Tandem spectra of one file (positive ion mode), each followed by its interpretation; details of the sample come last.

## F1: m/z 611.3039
81.0706 = 17 <C6H9+>; 87.0451 = 35; 89.0585 = 20; 105.0711 = 17; 121.1017 = 20 <C9H13+>
124.0830 = 24; 131.0848 = 38 <C10H11+>; 133.0854 = 35; 135.1152 = 23; 147.1157 = 34 <C11H15+>
159.1171 = 18 <C12H15+>; 161.1334 = 16; 173.1316 = 35 <C13H17+>; 174.1362 = 18; 177.1090 = 17
199.1728 = 16; 201.1596 = 17; 229.1954 = 88 <C17H25+>; 230.1967 = 19; 232.1317 = 18
349.2453 = 16; 371.2186 = 95 <C21H32NaO4+>; 372.2249 = 42; 431.2401 = 110 <C23H36NaO6+>; 432.2450 = 33
489.2862 = 38; 491.2001 = 16; 491.2640 = 102 <C27H39O8+>; 492.2634 = 49; 493.2656 = 23
549.3054 = 57; 551.2852 = 261 <C29H43O10+>; 552.2869 = 83; 608.3672 = 35; 609.3249 = 170
611.3038 = 999 <precursor>
ID: Best ion formula, uncertain: C29H48NaO12+. A better scan would help confirm this. Retention 6.0 min.

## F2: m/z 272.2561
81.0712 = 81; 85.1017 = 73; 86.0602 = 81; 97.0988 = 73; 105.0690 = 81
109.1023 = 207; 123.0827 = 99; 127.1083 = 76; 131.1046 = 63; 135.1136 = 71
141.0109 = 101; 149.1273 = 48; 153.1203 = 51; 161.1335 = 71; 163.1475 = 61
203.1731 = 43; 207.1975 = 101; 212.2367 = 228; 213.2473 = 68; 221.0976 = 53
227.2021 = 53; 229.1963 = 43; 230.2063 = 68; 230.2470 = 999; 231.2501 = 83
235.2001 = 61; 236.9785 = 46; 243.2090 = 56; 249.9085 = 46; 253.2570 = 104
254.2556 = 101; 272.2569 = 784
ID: No confident match or formula. Retention 6.0 min.

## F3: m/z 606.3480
87.0437 = 78 <C4H7O2+>; 89.0600 = 242 <C4H9O2+>; 95.0849 = 70 <C7H11+>; 117.0694 = 157 <C9H9+>; 119.0840 = 80
131.0862 = 132 <C10H11+>; 133.0846 = 316; 135.1141 = 119; 137.1316 = 93 <C10H17+>; 145.0991 = 92
147.1187 = 105; 149.1309 = 89; 159.1163 = 189 <C12H15+>; 173.1313 = 304 <C13H17+>; 177.1129 = 192
201.1628 = 103 <C15H21+>; 229.1937 = 574; 230.2027 = 91; 289.2148 = 466 <C19H29O2+>; 349.2352 = 116
409.2606 = 81; 467.3075 = 114; 469.2701 = 171; 470.2734 = 85; 489.2852 = 84 <C28H41O7+>
491.2615 = 84; 527.3133 = 97; 529.3000 = 999 <C27H45O10+>; 530.3056 = 270; 549.2992 = 96
551.2775 = 135; 556.3484 = 122; 603.3306 = 85; 603.4117 = 266; 604.3854 = 110
606.3474 = 143 <precursor>
ID: Best ion formula, uncertain: C29H52NO12+. Retention 6.0 min.

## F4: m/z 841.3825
89.0605 = 89; 113.0593 = 24 <C6H9O2+>; 133.0861 = 57; 143.0846 = 30 <C11H11+>; 170.1030 = 51 <C6H12N5O+>
171.1156 = 30 <C13H15+>; 175.0911 = 27; 177.1096 = 35; 209.1346 = 24; 261.1777 = 25 <C8H21N8O2+>
279.2126 = 77 <C10H27N6O3+>; 280.2114 = 68 <C13H30NO5+>; 298.2253 = 25 <C17H29N3Na+>; 307.2575 = 28 <C14H32N6Na+>; 339.2321 = 56 <C23H31O2+>
480.2796 = 24; 541.2762 = 40; 542.2844 = 30; 592.4319 = 24; 601.3083 = 31
661.3352 = 45; 719.3589 = 46 <C35H50N7NaO8+•>; 721.3362 = 100; 722.3570 = 31; 760.3898 = 36
779.3948 = 48; 780.3694 = 34 <C40H51N7NaO8+>; 781.3639 = 134 <C39H50N8NaO8+>; 782.3549 = 60; 783.3630 = 43
837.3893 = 27; 837.4744 = 44; 838.4456 = 56; 839.4041 = 233; 839.5222 = 49
841.3876 = 999 <precursor>
ID: Best ion formula, uncertain: C41H54N8NaO10+. A better scan would help confirm this. Retention 6.0 min.

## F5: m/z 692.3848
87.0447 = 189 <C4H7O2+>; 89.0595 = 541 <C4H9O2+>; 95.0851 = 152 <C7H11+>; 102.0671 = 152; 119.0833 = 183
121.1001 = 236 <C9H13+>; 129.0692 = 224 <C10H9+>; 133.0850 = 883; 157.1043 = 153; 159.1190 = 199
161.1307 = 152; 173.1320 = 197 <C13H17+>; 177.1115 = 388; 185.1337 = 192; 199.1270 = 149
199.1480 = 197 <C15H19+>; 201.1656 = 174; 255.2105 = 999 <C19H27+>; 265.1646 = 152 <C12H25O6+>; 315.2315 = 241 <C21H31O2+>
375.2532 = 235 <C23H35O4+>; 397.2341 = 338; 435.2752 = 300; 495.3016 = 166; 517.2712 = 324
555.3091 = 270; 575.3221 = 214 <C32H47O9+>; 577.2972 = 236; 613.3491 = 225; 615.3380 = 980 <C31H51O12+>
616.3466 = 391; 635.3366 = 242; 637.3162 = 289; 689.4427 = 508; 690.4371 = 170
692.3881 = 558 <precursor>
ID: Best ion formula, uncertain: C33H58NO14+. A better scan would help confirm this. Retention 6.1 min.

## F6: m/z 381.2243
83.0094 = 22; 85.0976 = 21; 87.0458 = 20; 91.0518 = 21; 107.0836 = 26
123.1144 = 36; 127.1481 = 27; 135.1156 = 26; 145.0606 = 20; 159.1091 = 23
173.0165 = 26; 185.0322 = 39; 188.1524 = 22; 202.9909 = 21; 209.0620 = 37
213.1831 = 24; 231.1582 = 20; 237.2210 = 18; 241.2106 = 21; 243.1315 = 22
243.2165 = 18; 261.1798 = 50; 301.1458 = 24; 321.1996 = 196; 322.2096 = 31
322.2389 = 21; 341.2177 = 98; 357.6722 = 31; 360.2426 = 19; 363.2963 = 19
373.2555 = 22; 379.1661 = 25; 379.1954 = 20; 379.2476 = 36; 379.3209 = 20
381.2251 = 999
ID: Best ion formula, uncertain: C19H34NaO6+. Retention 6.1 min.

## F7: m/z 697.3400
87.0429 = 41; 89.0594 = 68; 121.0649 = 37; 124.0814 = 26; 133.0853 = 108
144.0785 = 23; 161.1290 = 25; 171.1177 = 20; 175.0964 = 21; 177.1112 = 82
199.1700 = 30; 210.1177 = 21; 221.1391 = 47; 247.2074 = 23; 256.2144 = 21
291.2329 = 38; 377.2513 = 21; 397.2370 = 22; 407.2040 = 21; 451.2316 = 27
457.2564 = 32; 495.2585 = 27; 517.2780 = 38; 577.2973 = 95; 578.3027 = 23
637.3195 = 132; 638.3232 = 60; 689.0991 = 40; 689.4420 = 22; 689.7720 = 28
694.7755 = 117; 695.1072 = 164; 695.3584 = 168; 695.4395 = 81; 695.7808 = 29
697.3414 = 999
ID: Best ion formula, uncertain: C33H54NaO14+. A better scan would help confirm this. Retention 6.1 min.

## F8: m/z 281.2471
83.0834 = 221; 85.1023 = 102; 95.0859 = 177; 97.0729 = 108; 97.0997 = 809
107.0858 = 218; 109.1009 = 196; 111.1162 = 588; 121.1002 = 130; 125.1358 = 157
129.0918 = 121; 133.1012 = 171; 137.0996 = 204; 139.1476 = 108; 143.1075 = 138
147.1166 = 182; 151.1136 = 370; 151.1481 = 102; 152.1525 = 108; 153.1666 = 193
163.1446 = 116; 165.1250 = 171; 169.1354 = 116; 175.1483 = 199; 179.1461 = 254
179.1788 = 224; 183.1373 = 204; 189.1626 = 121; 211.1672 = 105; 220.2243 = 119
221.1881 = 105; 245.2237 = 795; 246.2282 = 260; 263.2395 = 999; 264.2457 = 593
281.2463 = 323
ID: Composition C18H33O2+; not identified further. A better scan would help confirm this. Retention 6.1 min.

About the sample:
Organism: Homo sapiens
MS platform: maXis
Study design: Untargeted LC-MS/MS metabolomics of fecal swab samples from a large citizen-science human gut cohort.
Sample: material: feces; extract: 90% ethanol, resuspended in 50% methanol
Data set: AmericanGut3K dataset
Keywords: Fecal
